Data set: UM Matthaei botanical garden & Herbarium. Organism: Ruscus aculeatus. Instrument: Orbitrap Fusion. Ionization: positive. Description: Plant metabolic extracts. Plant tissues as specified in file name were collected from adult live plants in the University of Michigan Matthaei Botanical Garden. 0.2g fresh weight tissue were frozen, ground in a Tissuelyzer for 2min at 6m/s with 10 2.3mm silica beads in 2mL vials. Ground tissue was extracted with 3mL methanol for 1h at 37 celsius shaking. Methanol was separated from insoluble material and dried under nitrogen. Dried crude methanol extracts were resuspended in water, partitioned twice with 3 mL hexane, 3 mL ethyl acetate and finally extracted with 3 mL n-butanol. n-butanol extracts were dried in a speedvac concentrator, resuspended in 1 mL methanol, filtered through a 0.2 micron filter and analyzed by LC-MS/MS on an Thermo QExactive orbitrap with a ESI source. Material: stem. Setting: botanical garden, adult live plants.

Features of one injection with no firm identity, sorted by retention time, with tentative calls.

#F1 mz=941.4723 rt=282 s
strong, 10-100%: m/z 71.050 [C4H7O+] / 85.029 [C4H5O2+] / 85.065 [C5H9O+] / 109.065 [C7H9O+] / 127.039 / 129.055 [C6H9O3+] / 169.049 [C8H9O4+] / 181.122 [C11H17O2+] / 187.060 [C8H11O5+] / 205.070 [C8H13O6+] / 251.179 [C19H23+] / 269.189 [C19H25O+] / 375.268 [C27H35O+] / 393.278 [C27H37O2+] / 411.288 [C27H39O3+] / 637.321 [C33H49O12+] / 779.419 [C41H63O14+]
weak, 0-10%: m/z 97.029 [C5H5O2+] / 103.039 [C4H7O3+] / 109.029 [C6H5O2+] / 145.049 [C6H9O4+] / 145.101 [C11H13+] / 151.111 [C10H15O+] / 163.111 [C11H15O+] / 167.107 [C10H15O2+] / 249.164 [C19H21+] / 267.174 [C19H23O+] / 429.300 [C27H41O4+]
Interpretation: Likely formula C47H72O19 ([M+H]+, ion C47H73O19+). Class: Steroids and steroid derivatives.
Chance of each structure: C=C(CCC1(O)OC2CC3C4CC=C5CC(O)CC(OC6OC(COC(C)=O)C(O)C(O)C6OC6OC(C)C(O)C(O)C6O)C5(C)C4CCC3(C)C2C1C)COC1OC(CO)C(O)C(O)C1O as [M+H-H2O]+ 0.06; C=C(CCC1=C(C)C2C(CC3C4CC=C5CC(O)CC(OC6OC(COC(C)=O)C(O)C(O)C6OC6OC(C)C(O)C(O)C6O)C5(C)C4CCC32C)O1)COC1OC(CO)C(O)C(O)C1O as [M+H]+ (in silico) 0.04; not listed 0.90

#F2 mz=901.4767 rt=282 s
strong, 10-100%: m/z 71.050 [C4H7O+] / 85.029 [C4H5O2+] / 129.054 [C6H9O3+] / 251.179 [C19H23+] / 269.189 [C19H25O+] / 287.200 [C19H27O2+] / 413.301
weak, 0-10%: m/z 69.070 / 97.029 / 97.065 / 109.065 [C7H9O+] / 111.044 / 115.075 [C6H11O2+] / 127.039 / 139.075 [C8H11O2+] / 145.050 [C6H9O4+] / 147.065 [C6H11O4+] / 167.106 [C10H15O2+] / 225.164 / 241.194 [C18H25+] / 281.226 / 299.237 [C21H31O+] / 395.293 [C27H39O2+] / 431.314 / 449.253 [C25H37O7+] / 595.306 / 739.418 / 747.164
Interpretation: Likely formula C45H72O18 ([M+H]+, ion C45H73O18+). Class: Steroids and steroid derivatives.

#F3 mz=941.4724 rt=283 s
strong, 10-100%: m/z 71.050 [C4H7O+] / 85.029 [C4H5O2+] / 85.065 [C5H9O+] / 109.065 [C7H9O+] / 127.039 / 129.054 [C6H9O3+] / 163.111 [C11H15O+] / 165.127 [C11H17O+] / 181.122 [C11H17O2+] / 187.060 [C8H11O5+] / 205.070 [C8H13O6+] / 251.179 [C19H23+] / 269.189 [C19H25O+] / 375.267 [C27H35O+] / 393.278 [C27H37O2+] / 411.288 [C27H39O3+] / 779.420 [C41H63O14+]
weak, 0-10%: m/z 109.028 [C6H5O2+] / 123.081 [C8H11O+] / 139.112 [C9H15O+] / 145.049 [C6H9O4+] / 151.112 [C10H15O+] / 169.049 [C8H9O4+] / 237.076 [C12H13O5+] / 249.164 [C19H21+] / 287.201 [C19H27O2+] / 325.164 [C17H25O6+] / 637.321 [C33H49O12+]
Interpretation: Likely formula C47H72O19 ([M+H]+, ion C47H73O19+). Class: Steroids and steroid derivatives.
Chance of each structure: C=C(CCC1(O)OC2CC3C4CC=C5CC(O)CC(OC6OC(COC(C)=O)C(O)C(O)C6OC6OC(C)C(O)C(O)C6O)C5(C)C4CCC3(C)C2C1C)COC1OC(CO)C(O)C(O)C1O as [M+H-H2O]+ 0.06; C=C(CCC1=C(C)C2C(CC3C4CC=C5CC(O)CC(OC6OC(COC(C)=O)C(O)C(O)C6OC6OC(C)C(O)C(O)C6O)C5(C)C4CCC32C)O1)COC1OC(CO)C(O)C(O)C1O as [M+H]+ (in silico) 0.04; not listed 0.90
